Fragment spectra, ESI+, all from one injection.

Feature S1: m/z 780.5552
146.9829 100 C2H5NaO4P+
597.4898 73
575.5077 43 C37H67O4+
721.4832 18 C39H71NaO8P+
780.5571 7 precursor
465.2408 3
95.0862 2
439.2252 2
467.2565 2
441.2404 1
184.0748 1
239.2389 1
109.1019 1
265.2545 1
237.2228 1
146.9625 1
Interpretation: Likely formula C42H80NO8P ([M+Na]+, ion C42H80NNaO8P+). Estimated probability 0.83. Elutes at 19.2 min.

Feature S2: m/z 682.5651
264.2703 100 C18H34N+
252.2703 11 C17H34N+
282.2810 11 C18H36NO+
504.5171 4 C34H66NO+
520.5122 4
502.5013 3
256.2653 2
490.5014 2
682.5665 2 precursor
264.2285 1
236.2390 1
266.2857 1
444.3352 1
Interpretation: Likely the lipid HexCer 34:1;O2 (C40H77NO8, [M+H-H2O]+). Estimated probability 0.81. Elutes at 19.2 min.

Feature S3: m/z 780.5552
146.9829 100 C2H5NaO4P+
597.4897 85
575.5076 43 C37H67O4+
721.4830 26 C39H71NaO8P+
780.5570 10 precursor
184.0746 7
465.2408 3
439.2254 2
95.0862 2
339.2914 1
467.2576 1
121.1020 1
265.2545 1
441.2405 1
239.2393 1
Interpretation: Likely formula C42H80NO8P ([M+Na]+, ion C42H80NNaO8P+). Estimated probability 0.83. Elutes at 19.3 min.

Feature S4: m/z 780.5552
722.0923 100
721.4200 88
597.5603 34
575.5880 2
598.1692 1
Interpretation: The ion is C42H80NNaO8P+. This scan alone may not settle the call. Some main peaks are unassigned, so the spectrum may be mixed. Elutes at 19.3 min.

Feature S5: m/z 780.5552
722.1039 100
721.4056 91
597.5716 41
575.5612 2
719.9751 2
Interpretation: The ion is C42H80NNaO8P+. This scan alone may not settle the call. Some main peaks are unassigned, so the spectrum may be mixed. Elutes at 19.2 min.

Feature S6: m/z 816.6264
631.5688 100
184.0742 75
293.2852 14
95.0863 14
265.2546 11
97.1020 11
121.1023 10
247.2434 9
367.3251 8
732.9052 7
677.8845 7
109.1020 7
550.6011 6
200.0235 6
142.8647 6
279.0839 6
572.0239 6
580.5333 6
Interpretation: By mass alone: 121.1023 C9H13+, 109.1020 C8H13+, 97.1020 C7H13+, 95.0863 C7H11+. Elutes at 19.3 min.

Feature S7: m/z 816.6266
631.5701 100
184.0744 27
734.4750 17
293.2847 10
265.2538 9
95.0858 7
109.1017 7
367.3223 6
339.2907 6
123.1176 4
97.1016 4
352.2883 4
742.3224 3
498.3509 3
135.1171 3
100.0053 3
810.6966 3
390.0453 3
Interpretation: By mass alone: 109.1017 C8H13+, 95.0858 C7H11+. Elutes at 19.2 min.

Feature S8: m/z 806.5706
146.9827 100 C2H5NaO4P+
623.5051 92
601.5231 43 C39H69O4+
747.4983 25 C41H73NaO8P+
806.5724 9 precursor
465.2403 5 C23H39NaO6P+
624.5084 3
467.2563 3
184.0746 2
265.2545 2
95.0861 2
263.2386 2
602.5264 1
109.1019 1
502.3321 1
504.3488 1
313.2760 1
Interpretation: Tentative composition C44H82NNaO8P+. Estimated probability 0.74. Elutes at 19.3 min.

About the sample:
Source: Homo sapiens
Mass spectrometer: LTQ Orbitrap Velos
Time: 48 h
Treatment: viral protein NSP12 plasmid
Material: cells
Strain: HEK293T
Project: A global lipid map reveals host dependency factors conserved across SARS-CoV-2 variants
